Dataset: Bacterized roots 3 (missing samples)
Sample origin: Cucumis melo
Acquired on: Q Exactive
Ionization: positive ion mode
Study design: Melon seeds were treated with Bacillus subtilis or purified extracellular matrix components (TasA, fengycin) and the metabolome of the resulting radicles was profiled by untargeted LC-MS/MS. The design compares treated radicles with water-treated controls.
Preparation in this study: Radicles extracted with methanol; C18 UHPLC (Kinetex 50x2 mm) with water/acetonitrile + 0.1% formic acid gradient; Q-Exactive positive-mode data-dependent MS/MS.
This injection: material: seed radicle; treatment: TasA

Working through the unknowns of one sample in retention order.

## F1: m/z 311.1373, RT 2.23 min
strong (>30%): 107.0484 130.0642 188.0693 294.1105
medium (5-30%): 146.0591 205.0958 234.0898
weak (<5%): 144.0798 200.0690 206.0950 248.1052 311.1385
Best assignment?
[M+H]+ of C18H18N2O3; a weak lead is O=C(O)C(Cc1c[nH]c2ccccc12)NCc1ccc(O)cc1 or something close to it.
Peak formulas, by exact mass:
  311.1385: C18H19N2O3+ precursor
  294.1105: C18H16NO3+ (loss of NH3)
  248.1052: C17H14NO+ (loss of CH5NO2)
  234.0898: C16H12NO+ (loss of C2H7NO2)
  205.0958: C11H13N2O2+
  200.0690: C12H10NO2+
  188.0693: C11H10NO2+
  146.0591: C9H8NO+
  130.0642: C9H8N+
  107.0484: C7H7O+
Candidates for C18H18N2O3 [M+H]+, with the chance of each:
  O=C(O)C(Cc1c[nH]c2ccccc12)NCc1ccc(O)cc1, p=0.31
  none of these, p=0.69

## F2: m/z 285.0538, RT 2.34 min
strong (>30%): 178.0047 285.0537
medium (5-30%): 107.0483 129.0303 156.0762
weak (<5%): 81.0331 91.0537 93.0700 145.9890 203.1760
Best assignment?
By mass alone: 107.0483 C7H7O+. Formula candidates: C14H14NaO3S+ (score 0.10, explains 71%). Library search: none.

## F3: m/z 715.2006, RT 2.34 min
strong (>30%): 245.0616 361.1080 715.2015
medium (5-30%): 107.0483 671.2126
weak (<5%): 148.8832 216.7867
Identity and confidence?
Precursor loses CO2 to 671.2126. Formula candidates: C29H40NaO19+ (score 0.58, explains 87%). The first would be C29H40O19 as [M+Na]+. Assuming C29H40NaO19+: peaks explained: 671.2126 C28H40NaO17+, 361.1080 C13H22NaO10+, 245.0616 C8H14NaO7+, 107.0483 C7H7O+. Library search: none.

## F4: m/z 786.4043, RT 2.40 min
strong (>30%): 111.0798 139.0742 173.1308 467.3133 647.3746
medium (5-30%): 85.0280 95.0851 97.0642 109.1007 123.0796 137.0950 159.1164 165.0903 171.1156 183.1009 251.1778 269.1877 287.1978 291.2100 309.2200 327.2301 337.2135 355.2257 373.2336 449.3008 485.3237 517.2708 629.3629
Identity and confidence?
By mass alone: 173.1308 C13H17+, 171.1156 C13H15+, 165.0903 C10H13O2+, 159.1164 C12H15+, 137.0950 C9H13O+, 123.0796 C8H11O+, 111.0798 C7H11O+, 109.1007 C8H13+, 97.0642 C6H9O+, 95.0851 C7H11+, 85.0280 C4H5O2+. Formula: undetermined. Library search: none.

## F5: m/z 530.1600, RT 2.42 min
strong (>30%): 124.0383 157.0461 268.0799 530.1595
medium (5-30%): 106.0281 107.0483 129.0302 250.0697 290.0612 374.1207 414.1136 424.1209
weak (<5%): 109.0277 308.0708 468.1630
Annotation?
Tentative composition C24H29NNaO11+.
Peak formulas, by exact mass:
  530.1595: C24H29NNaO11+ precursor
  424.1209: C19H22NO10+
  414.1136: C19H21NNaO8+
  374.1207: C19H20NO7+
  290.0612: C12H13NNaO6+
  268.0799: C12H14NO6+
  250.0697: C12H12NO5+
  157.0461: C5H10NaO4+
  129.0302: C7H6NaO+
  124.0383: C6H6NO2+
  107.0483: C7H7O+
  106.0281: C6H4NO+

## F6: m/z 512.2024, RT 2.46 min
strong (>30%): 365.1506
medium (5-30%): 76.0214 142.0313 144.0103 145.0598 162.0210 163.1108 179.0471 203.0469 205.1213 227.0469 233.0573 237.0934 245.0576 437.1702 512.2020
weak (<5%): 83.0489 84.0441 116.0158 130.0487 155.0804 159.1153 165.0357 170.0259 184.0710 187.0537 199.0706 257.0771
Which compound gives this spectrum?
C23H34N3O8S+; most likely C23H33N3O8S as [M+H]+. No structure assigned. Likely class: Carboxylic acids and derivatives.
Peak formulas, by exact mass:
  512.2020: C23H34N3O8S+ precursor
  437.1702: C21H29N2O6S+ (loss of C2H5NO2)
  365.1506: C18H25N2O4S+
  237.0934: C13H17O2S+
  205.1213: C13H17O2+
  163.1108: C11H15O+
  162.0210: C5H8NO3S+
  155.0804: C7H11N2O2+
  145.0598: C5H9N2O3+
  144.0103: C5H6NO2S+
  142.0313: C6H8NOS+
  76.0214: C2H6NS+
Candidates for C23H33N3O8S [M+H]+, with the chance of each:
  CCCC(SCC(NC(=O)CCC(N)C(=O)O)C(=O)NCC(=O)O)C1(C)OC(=O)C2=C1CCC=C2, p=0.15
  CC(C)(C)c1ccc(C(CC(=O)O)SCC(NC(=O)CCC(N)C(=O)O)C(=O)NCC(=O)O)cc1 (in silico), p=0.05
  none of these, p=0.80

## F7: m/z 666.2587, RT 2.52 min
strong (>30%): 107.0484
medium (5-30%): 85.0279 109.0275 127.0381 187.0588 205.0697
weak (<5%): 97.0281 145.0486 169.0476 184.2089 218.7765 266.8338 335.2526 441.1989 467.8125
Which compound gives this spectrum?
C28H44NO17+; most likely C28H40O17 as [M+NH4]+. No structure assigned. Another ion of the same compound would help confirm this.
Peak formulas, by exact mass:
  205.0697: C8H13O6+
  187.0588: C8H11O5+
  127.0381: C6H7O3+
  109.0275: C6H5O2+
  107.0484: C7H7O+
  85.0279: C4H5O2+

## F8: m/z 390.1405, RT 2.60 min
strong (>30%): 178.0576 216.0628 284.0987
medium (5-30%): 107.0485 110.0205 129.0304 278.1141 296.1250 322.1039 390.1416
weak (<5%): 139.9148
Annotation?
C20H21N3NaO4+; most likely C20H21N3O4 as [M+Na]+. No structure assigned.
Peak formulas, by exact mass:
  390.1416: C20H21N3NaO4+ precursor
  284.0987: C13H15N3NaO3+
  278.1141: C16H17NNaO2+
  178.0576: C6H9N3NaO2+
  129.0304: C7H6NaO+
  110.0205: C3H5NNaO2+
  107.0485: C7H7O+

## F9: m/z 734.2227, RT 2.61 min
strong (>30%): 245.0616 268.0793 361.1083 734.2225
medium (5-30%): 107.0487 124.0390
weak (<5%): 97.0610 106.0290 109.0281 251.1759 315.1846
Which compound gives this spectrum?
By mass alone: 124.0390 C6H6NO2+, 107.0487 C7H7O+. Formula: undetermined. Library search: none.

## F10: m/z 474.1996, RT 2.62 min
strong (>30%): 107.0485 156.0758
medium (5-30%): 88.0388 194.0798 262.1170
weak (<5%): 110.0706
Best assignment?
C27H28N3O5+; most likely C27H27N3O5 as [M+H]+. No structure assigned.
Peak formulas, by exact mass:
  262.1170: C13H16N3O3+
  194.0798: C10H12NO3+
  156.0758: C6H10N3O2+
  107.0485: C7H7O+
  88.0388: C3H6NO2+

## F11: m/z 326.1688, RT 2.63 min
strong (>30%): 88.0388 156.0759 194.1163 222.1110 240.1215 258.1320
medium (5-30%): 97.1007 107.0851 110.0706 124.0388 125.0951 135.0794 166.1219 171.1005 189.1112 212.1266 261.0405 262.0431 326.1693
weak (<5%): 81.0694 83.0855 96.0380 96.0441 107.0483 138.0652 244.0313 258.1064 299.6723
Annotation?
C15H24N3O5+; most likely C15H23N3O5 as [M+H]+. No structure assigned. Likely class: Carboxylic acids and derivatives.
Peak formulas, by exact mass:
  326.1693: C15H24N3O5+ precursor
  258.1320: C12H20NO5+ (loss of C3H4N2)
  240.1215: C12H18NO4+ (loss of C3H6N2O)
  222.1110: C12H16NO3+
  212.1266: C11H18NO3+
  194.1163: C11H16NO2+
  189.1112: C9H17O4+
  171.1005: C9H15O3+
  166.1219: C10H16NO+
  156.0759: C6H10N3O2+
  135.0794: C9H11O+
  125.0951: C8H13O+
  124.0388: C6H6NO2+
  110.0706: C5H8N3+
  107.0851: C8H11+
  107.0483: C7H7O+
  97.1007: C7H13+
  88.0388: C3H6NO2+

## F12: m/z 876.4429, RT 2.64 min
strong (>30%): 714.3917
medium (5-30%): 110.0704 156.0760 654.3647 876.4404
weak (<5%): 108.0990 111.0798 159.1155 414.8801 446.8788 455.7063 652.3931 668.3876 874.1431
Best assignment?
Precursor loses C6H10O5 to 714.3917. By mass alone: 110.0704 C5H8N3+. Formula: undetermined. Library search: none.

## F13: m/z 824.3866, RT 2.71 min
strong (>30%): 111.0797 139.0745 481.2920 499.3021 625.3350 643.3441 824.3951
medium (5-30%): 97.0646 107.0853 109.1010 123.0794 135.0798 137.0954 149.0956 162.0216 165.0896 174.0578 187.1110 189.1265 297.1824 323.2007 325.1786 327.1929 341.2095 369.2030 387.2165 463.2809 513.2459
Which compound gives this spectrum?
By mass alone: 149.0956 C10H13O+, 137.0954 C9H13O+, 135.0798 C9H11O+, 111.0797 C7H11O+, 109.1010 C8H13+, 107.0853 C8H11+, 97.0646 C6H9O+. Formula: undetermined. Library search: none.

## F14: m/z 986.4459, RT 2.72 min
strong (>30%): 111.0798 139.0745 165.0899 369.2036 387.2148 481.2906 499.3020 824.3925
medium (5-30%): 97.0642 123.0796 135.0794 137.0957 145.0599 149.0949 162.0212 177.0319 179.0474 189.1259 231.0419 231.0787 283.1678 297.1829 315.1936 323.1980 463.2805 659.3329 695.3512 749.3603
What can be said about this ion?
Precursor loses C6H10O5 to 824.3925. By mass alone: 145.0599 C5H9N2O3+, 137.0957 C9H13O+, 135.0794 C9H11O+, 123.0796 C8H11O+, 111.0798 C7H11O+, 97.0642 C6H9O+. Formula: undetermined. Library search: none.

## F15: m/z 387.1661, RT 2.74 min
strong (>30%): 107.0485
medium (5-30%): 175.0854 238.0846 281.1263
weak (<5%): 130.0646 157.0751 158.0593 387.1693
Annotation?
Tentative composition C24H23N2O3+.
Peak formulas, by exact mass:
  387.1693: C24H23N2O3+ precursor
  281.1263: C17H17N2O2+
  238.0846: C15H12NO2+
  175.0854: C10H11N2O+
  158.0593: C10H8NO+
  107.0485: C7H7O+

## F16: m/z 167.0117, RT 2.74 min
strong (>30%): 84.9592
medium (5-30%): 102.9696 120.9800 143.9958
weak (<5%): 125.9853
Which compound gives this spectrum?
Reads as inorganic or metal-containing ion.

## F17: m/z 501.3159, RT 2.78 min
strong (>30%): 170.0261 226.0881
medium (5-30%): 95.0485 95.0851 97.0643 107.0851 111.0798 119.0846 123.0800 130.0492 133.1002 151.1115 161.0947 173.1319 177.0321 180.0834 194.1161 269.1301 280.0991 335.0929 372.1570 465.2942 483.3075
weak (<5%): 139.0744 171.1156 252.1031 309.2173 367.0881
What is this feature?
Composition C30H45O6+; not identified further. May be an in-source fragment. Much of the strong signal is not assigned to this ion.

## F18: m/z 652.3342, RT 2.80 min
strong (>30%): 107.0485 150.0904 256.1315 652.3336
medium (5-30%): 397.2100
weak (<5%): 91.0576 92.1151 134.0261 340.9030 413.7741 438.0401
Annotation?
By mass alone: 150.0904 C9H12NO+, 107.0485 C7H7O+. Formula: undetermined. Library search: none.

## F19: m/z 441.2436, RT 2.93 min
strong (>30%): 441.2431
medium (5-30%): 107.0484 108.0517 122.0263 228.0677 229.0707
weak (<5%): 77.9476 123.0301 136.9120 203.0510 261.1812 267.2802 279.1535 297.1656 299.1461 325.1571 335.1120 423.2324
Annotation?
Tentative composition C21H38NaO8+. A better scan would help confirm this.
